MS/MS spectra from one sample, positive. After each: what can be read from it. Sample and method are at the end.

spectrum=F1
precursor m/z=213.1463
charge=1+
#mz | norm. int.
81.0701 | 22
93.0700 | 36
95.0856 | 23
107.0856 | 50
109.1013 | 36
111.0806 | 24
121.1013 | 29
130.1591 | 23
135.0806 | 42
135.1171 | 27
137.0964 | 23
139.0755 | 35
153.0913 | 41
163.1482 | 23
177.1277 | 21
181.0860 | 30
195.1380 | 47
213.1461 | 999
The ion is C10H22NaO3+. This ion alone may not settle the call. Retention 424 s.

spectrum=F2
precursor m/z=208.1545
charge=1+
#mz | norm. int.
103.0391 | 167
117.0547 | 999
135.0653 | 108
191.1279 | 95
Likely formula C9H18O4 ([M+NH4]+, ion C9H22NO4+). Some main peaks are unassigned, so the spectrum may be mixed. Retention 425 s.

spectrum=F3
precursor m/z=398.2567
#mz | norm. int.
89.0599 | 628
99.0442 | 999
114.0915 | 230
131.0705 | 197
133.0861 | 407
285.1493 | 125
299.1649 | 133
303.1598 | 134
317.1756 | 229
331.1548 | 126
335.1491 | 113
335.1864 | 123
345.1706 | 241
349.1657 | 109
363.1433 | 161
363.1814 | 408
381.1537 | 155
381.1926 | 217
Low-mass fragments fit 133.0861 C6H13O3+, 131.0705 C6H11O3+, 114.0915 C6H12NO+, 99.0442 C5H7O2+, 89.0599 C4H9O2+. No formula scored well. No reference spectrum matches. Retention 426 s.

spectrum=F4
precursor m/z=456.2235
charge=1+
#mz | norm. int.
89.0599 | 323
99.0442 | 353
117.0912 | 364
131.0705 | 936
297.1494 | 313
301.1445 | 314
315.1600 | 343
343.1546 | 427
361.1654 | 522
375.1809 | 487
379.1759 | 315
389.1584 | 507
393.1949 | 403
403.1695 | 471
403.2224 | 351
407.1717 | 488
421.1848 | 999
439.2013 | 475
Likely formula C22H30O9 ([M+NH4]+, ion C22H34NO9+). Estimated probability 0.97. Retention 430 s.
Peak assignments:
  89.0599 = C4H9O2+
  99.0442 = C5H7O2+
  117.0912 = C6H13O2+
  131.0705 = C6H11O3+
  297.1494 = C19H21O3+ loss of C3H13NO6
  315.1600 = C19H23O4+ loss of C3H11NO5
  343.1546 = C20H23O5+ loss of C2H11NO4
  361.1654 = C20H25O6+ loss of C2H9NO3
  375.1809 = C21H27O6+ loss of CH7NO3
  379.1759 = C20H27O7+ loss of C2H7NO2
  407.1717 = C21H27O8+ loss of CH7NO

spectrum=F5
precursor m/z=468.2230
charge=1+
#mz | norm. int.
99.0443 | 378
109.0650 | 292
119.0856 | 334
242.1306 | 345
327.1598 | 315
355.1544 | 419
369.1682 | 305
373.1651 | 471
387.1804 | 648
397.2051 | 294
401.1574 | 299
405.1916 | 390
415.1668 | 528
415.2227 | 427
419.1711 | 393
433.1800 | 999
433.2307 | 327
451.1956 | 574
Likely formula C23H30O9 ([M+NH4]+, ion C23H34NO9+). Estimated probability 0.95. Retention 431 s.
Peak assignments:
  99.0443 = C5H7O2+
  109.0650 = C7H9O+
  119.0856 = C9H11+
  242.1306 = C16H18O2+•
  327.1598 = C20H23O4+ loss of C3H11NO5
  355.1544 = C21H23O5+ loss of C2H11NO4
  373.1651 = C21H25O6+ loss of C2H9NO3
  387.1804 = C22H27O6+ loss of CH7NO3
  405.1916 = C22H29O7+ loss of CH5NO2
  419.1711 = C22H27O8+ loss of CH7NO
  451.1956 = C23H31O9+ loss of NH3

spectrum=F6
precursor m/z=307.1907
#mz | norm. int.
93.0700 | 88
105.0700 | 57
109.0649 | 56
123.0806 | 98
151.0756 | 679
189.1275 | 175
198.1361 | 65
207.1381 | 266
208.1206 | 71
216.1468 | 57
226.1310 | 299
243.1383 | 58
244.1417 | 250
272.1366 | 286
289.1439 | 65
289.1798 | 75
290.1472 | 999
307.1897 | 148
The ion is C18H27O4+. This scan alone may not settle the call. Some main peaks are unassigned, so the spectrum may be mixed. Retention 433 s.

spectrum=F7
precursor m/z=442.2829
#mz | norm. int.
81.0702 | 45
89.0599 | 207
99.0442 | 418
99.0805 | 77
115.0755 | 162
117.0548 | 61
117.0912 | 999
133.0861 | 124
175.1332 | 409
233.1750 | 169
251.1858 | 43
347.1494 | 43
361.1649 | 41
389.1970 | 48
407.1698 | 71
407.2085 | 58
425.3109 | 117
Low-mass fragments fit 133.0861 C6H13O3+, 117.0912 C6H13O2+, 117.0548 C5H9O3+, 115.0755 C6H11O2+, 99.0805 C6H11O+, 99.0442 C5H7O2+, 89.0599 C4H9O2+. No formula scored well. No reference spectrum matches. Retention 435 s.

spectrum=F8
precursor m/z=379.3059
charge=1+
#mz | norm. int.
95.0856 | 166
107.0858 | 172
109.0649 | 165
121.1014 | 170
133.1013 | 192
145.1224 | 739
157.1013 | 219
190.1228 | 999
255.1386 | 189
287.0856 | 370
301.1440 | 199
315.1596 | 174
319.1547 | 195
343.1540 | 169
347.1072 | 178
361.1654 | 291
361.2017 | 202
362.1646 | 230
Best ion formula, uncertain: C20H43O6+. This spectrum alone may not be enough to confirm it. Some main peaks are unassigned, so the spectrum may be mixed. Retention 436 s.

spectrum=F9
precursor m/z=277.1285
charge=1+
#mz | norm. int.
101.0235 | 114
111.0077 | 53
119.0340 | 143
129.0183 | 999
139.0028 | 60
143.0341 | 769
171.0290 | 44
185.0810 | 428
Tentatively CCCCOC(=O)CC(O)(CC(=O)OC)C(=O)OC (C12H20O7, [M+H]+). Estimated probability 0.50. Retention 437 s.
Candidates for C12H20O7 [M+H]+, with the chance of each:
  CCCCOC(=O)CC(O)(CC(=O)OC)C(=O)OC: 0.50
  not listed: 0.50
Peak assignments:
  101.0235 = C4H5O3+ loss of C8H16O4
  111.0077 = C5H3O3+ loss of C7H18O4
  119.0340 = C4H7O4+ loss of C8H14O3
  129.0183 = C5H5O4+ loss of C7H16O3
  143.0341 = C6H7O4+ loss of C6H14O3
  185.0810 = C9H13O4+ loss of C3H8O3

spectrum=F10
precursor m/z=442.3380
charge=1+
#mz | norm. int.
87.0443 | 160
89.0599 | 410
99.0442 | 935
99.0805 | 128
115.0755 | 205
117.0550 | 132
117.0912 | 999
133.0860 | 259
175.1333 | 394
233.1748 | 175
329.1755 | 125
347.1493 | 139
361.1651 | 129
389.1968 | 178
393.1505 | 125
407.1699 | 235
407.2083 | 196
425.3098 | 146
[M+NH4]+ of C21H44O8; a weak lead is PPG (7), CC(O)COC(C)COC(C)COC(C)COC(C)COC(C)COC(C)CO or something close to it. Estimated probability 0.55. Retention 438 s.
Candidates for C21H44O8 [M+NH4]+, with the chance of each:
  PPG (7), CC(O)COC(C)COC(C)COC(C)COC(C)COC(C)COC(C)CO: 0.08
  OCCCOCCCOCCCOCCCOCCCOCCCOCCCO: 0.03
  not listed: 0.89
Peak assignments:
  87.0443 = C4H7O2+
  89.0599 = C4H9O2+
  99.0442 = C5H7O2+
  99.0805 = C6H11O+
  115.0755 = C6H11O2+
  117.0550 = C5H9O3+
  117.0912 = C6H13O2+
  133.0860 = C6H13O3+
  175.1333 = C9H19O3+
  233.1748 = C12H25O4+

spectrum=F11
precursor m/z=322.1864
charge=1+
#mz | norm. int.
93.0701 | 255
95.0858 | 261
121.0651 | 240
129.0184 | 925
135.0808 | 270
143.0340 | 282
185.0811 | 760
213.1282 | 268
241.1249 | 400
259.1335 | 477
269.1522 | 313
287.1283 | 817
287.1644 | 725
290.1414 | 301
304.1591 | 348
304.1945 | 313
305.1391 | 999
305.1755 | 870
The ion is C14H28NO7+. This scan alone may not settle the call. Retention 438 s.

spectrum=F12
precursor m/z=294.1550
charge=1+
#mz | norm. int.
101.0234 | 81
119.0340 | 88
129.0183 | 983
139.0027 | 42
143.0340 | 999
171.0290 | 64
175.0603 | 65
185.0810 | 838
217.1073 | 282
Tentatively CCCCOC(=O)CC(O)(CC(=O)OC)C(=O)OC (C12H20O7, [M+NH4]+). Class: Carboxylic acids and derivatives. Estimated probability 0.64. Retention 439 s.
Candidates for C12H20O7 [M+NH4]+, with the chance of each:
  CCCCOC(=O)CC(O)(CC(=O)OC)C(=O)OC: 0.64
  not listed: 0.36
Peak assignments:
  101.0234 = C4H5O3+ loss of C8H19NO4
  119.0340 = C4H7O4+ loss of C8H17NO3
  129.0183 = C5H5O4+ loss of C7H19NO3
  143.0340 = C6H7O4+ loss of C6H17NO3
  175.0603 = C7H11O5+ loss of C5H13NO2
  185.0810 = C9H13O4+ loss of C3H11NO3
  217.1073 = C10H17O5+ loss of C2H7NO2

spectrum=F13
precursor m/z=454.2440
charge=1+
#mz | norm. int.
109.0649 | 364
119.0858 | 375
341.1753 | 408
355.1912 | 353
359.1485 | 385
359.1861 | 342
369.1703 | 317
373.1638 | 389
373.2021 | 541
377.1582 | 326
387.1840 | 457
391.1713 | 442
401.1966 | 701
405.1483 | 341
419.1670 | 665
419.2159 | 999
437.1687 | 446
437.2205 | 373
Likely formula C23H32O8 ([M+NH4]+, ion C23H36NO8+). Estimated probability 0.97. Retention 442 s.
Peak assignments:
  109.0649 = C7H9O+
  119.0858 = C9H11+
  341.1753 = C21H25O4+ loss of C2H11NO4
  355.1912 = C22H27O4+ loss of CH9NO4
  359.1485 = C20H23O6+ loss of C3H13NO2
  359.1861 = C21H27O5+ loss of C2H9NO3
  369.1703 = C22H25O5+ loss of CH11NO3
  373.2021 = C22H29O5+ loss of CH7NO3
  401.1966 = C23H29O6+ loss of 2 H2O + NH3

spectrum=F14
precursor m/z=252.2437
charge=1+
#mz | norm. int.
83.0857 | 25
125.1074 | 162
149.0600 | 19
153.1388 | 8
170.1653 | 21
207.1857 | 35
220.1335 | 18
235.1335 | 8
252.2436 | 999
Likely formula C15H29N3 ([M+H]+, ion C15H30N3+). Estimated probability 0.81. Retention 444 s.
Candidates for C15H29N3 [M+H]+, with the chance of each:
  2,3-dicyclohexyl-1,1-dimethylguanidine, CN(C)C(=NC1CCCCC1)NC1CCCCC1: 0.46
  not listed: 0.54
Peak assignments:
  83.0857 = C6H11+ loss of C9H19N3
  125.1074 = C7H13N2+ loss of C8H17N
  153.1388 = C9H17N2+ loss of C6H13N
  170.1653 = C9H20N3+ loss of C6H10
  207.1857 = C13H23N2+ loss of C2H7N
  252.2436 = C15H30N3+ precursor

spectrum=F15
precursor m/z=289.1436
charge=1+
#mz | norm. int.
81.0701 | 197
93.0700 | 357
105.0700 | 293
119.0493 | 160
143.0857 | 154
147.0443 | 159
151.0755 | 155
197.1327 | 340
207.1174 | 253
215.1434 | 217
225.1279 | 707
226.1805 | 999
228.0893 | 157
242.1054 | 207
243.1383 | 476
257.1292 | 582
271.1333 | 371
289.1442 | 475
The ion is C17H21O4+. Estimated probability 1.00. Retention 445 s.
Peak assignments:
  81.0701 = C6H9+
  93.0700 = C7H9+ loss of C10H12O4
  105.0700 = C8H9+ loss of C9H12O4
  119.0493 = C8H7O+ loss of C9H14O3
  143.0857 = C11H11+ loss of C6H10O4
  147.0443 = C9H7O2+ loss of C8H14O2
  151.0755 = C9H11O2+ loss of C8H10O2
  197.1327 = C15H17+ loss of C2H4O4
  207.1174 = C16H15+ loss of CH6O4
  215.1434 = C15H19O+ loss of C2H2O3
  225.1279 = C16H17O+ loss of CH2O2 + H2O
  243.1383 = C16H19O2+ loss of CH2O2
  271.1333 = C17H19O3+ loss of H2O
  289.1442 = C17H21O4+ precursor

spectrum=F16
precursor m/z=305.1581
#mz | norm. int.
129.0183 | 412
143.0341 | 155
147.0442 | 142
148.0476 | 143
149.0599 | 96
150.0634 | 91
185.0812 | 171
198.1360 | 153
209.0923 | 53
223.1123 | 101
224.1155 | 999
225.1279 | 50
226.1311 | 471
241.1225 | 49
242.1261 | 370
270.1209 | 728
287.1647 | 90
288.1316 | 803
The ion is C17H22NO4+. What was isolated is the M+1 isotope of that ion. Retention 449 s.

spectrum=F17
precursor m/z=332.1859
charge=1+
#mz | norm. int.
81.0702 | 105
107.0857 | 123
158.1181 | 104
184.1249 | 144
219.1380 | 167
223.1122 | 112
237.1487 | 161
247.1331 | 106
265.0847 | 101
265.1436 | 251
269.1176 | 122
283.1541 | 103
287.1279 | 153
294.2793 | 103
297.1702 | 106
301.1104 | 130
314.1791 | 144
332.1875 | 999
Best ion formula, uncertain: C19H26NO4+. Estimated probability 0.84. Retention 450 s.
Peak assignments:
  81.0702 = C6H9+
  107.0857 = C8H11+
  158.1181 = C8H16NO2+ loss of C11H10O2
  184.1249 = C14H16+•
  219.1380 = C14H19O2+ loss of C5H7NO2
  223.1122 = C16H15O+ loss of C3H11NO3
  237.1487 = C14H21O3+ loss of C5H5NO
  247.1331 = C15H19O3+ loss of C4H7NO
  265.1436 = C15H21O4+ loss of C4H5N
  269.1176 = C17H17O3+ loss of C2H9NO
  287.1279 = C17H19O4+ loss of C2H7N
  332.1875 = C19H26NO4+ precursor

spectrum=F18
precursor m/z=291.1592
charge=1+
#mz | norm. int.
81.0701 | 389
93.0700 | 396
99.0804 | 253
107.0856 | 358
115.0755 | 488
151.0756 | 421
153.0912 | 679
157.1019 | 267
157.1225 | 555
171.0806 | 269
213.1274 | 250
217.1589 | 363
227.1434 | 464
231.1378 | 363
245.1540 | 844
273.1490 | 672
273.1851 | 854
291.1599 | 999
The ion is C17H23O4+. Estimated probability 1.00. Retention 453 s.
Peak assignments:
  81.0701 = C6H9+
  93.0700 = C7H9+ loss of C10H14O4
  99.0804 = C6H11O+ loss of C11H12O3
  107.0856 = C8H11+ loss of C9H12O4
  115.0755 = C6H11O2+ loss of C11H12O2
  151.0756 = C9H11O2+ loss of C8H12O2
  153.0912 = C9H13O2+ loss of C8H10O2
  157.1019 = C12H13+ loss of C5H10O4
  157.1225 = C9H17O2+ loss of C8H6O2
  171.0806 = C12H11O+ loss of C5H12O3
  213.1274 = C15H17O+ loss of C2H6O3
  217.1589 = C15H21O+ loss of C2H2O3
  227.1434 = C16H19O+ loss of CH2O2 + H2O
  231.1378 = C15H19O2+ loss of C2H4O2
  245.1540 = C16H21O2+ loss of CH2O2
  273.1490 = C17H21O3+ loss of H2O
  291.1599 = C17H23O4+ precursor

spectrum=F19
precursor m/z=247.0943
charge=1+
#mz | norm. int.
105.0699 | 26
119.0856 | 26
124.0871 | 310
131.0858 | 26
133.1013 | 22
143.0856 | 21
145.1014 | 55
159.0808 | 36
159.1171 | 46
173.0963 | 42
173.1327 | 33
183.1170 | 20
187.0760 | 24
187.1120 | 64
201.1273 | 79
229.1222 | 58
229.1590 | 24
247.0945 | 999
Likely formula C12H16O4 ([M+Na]+, ion C12H16NaO4+). Retention 454 s.

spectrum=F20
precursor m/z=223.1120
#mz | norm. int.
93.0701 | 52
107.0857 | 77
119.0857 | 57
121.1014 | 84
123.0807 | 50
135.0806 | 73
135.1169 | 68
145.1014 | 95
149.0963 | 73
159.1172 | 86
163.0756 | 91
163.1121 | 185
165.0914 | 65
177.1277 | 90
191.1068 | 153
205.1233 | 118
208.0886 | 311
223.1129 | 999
The ion is C16H15O+. Retention 455 s.

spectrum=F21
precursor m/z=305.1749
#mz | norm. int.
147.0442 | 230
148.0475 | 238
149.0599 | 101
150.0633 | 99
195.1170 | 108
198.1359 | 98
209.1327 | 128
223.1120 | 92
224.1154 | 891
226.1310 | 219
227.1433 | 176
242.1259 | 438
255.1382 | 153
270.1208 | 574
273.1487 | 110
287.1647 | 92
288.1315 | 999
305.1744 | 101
The ion is C18H25O4+. This scan alone may not settle the call. Some main peaks are unassigned, so the spectrum may be mixed. Retention 458 s.

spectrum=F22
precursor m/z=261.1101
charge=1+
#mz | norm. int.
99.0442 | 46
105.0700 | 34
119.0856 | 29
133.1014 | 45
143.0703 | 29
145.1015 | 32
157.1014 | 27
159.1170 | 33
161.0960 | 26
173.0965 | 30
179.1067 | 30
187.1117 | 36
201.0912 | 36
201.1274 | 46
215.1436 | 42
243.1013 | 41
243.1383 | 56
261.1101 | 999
Likely formula C13H18O4 ([M+Na]+, ion C13H18NaO4+). This scan alone may not settle the call. Estimated probability 0.83. Retention 460 s.
Peak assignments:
  99.0442 = C5H7O2+ loss of C8H11NaO2
  105.0700 = C8H9+ loss of C5H9NaO4
  119.0856 = C9H11+ loss of C4H7NaO4
  133.1014 = C10H13+ loss of C3H5NaO4
  143.0703 = C7H11O3+ loss of C6H7NaO
  145.1015 = C11H13+ loss of C2H5NaO4
  157.1014 = C12H13+ loss of CH5NaO4
  159.1170 = C12H15+ loss of CH3NaO4
  161.0960 = C11H13O+ loss of C2H5NaO3
  173.0965 = C12H13O+ loss of CH5NaO3
  179.1067 = C11H15O2+ loss of C2H3NaO2
  187.1117 = C13H15O+ loss of H3NaO3
  201.0912 = C13H13O2+ loss of H5NaO2
  261.1101 = C13H18NaO4+ precursor

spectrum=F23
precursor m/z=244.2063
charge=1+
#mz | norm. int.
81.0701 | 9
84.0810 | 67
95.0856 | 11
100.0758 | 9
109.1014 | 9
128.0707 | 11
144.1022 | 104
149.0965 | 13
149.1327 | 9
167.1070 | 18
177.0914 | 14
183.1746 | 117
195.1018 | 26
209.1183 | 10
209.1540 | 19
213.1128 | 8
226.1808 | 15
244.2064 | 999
Low-mass fragments fit 149.1327 C11H17+, 109.1014 C8H13+, 95.0856 C7H11+, 84.0810 C5H10N+, 81.0701 C6H9+. No formula scored well. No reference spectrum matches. Retention 460 s.

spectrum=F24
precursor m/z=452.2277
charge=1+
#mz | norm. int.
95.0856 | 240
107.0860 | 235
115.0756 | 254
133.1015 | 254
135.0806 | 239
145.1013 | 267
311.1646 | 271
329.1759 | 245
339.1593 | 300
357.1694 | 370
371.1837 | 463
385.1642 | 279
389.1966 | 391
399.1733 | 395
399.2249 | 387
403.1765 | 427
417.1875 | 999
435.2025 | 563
The ion is C23H34NO8+. Estimated probability 1.00. Retention 464 s.
Peak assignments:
  95.0856 = C7H11+
  107.0860 = C8H11+
  115.0756 = C6H11O2+
  133.1015 = C10H13+
  135.0806 = C9H11O+
  145.1013 = C11H13+
  311.1646 = C20H23O3+ loss of C3H11NO5
  329.1759 = C20H25O4+ loss of C3H9NO4
  339.1593 = C21H23O4+ loss of C2H11NO4
  357.1694 = C21H25O5+ loss of C2H9NO3
  385.1642 = C22H25O6+ loss of CH9NO2
  389.1966 = C22H29O6+ loss of CH5NO2
  399.2249 = C20H33NO7+•
  403.1765 = C22H27O7+ loss of CH7NO
  435.2025 = C23H31O8+ loss of NH3

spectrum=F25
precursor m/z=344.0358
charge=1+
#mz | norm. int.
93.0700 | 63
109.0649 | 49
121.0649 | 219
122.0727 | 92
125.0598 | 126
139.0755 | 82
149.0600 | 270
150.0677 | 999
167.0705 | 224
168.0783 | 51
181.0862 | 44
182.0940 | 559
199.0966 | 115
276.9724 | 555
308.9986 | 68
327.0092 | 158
Losses from the precursor: NH3 to 327.0092. Low-mass fragments fit 125.0598 C7H9O2+, 121.0649 C8H9O+, 93.0700 C7H9+. Tentative formulas, best first: C14H15ClNO5S+ 0.43. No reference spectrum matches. Retention 465 s.

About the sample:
Source given for the study: environmental samples
Acquired on: Q Exactive
Study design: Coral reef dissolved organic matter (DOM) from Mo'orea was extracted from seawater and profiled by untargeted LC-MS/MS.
Method: Q Exactive LC-MS/MS, PPL extract
Material: seawater DOM (PPL extract)
Setting: coral reef, Mo'orea
Study: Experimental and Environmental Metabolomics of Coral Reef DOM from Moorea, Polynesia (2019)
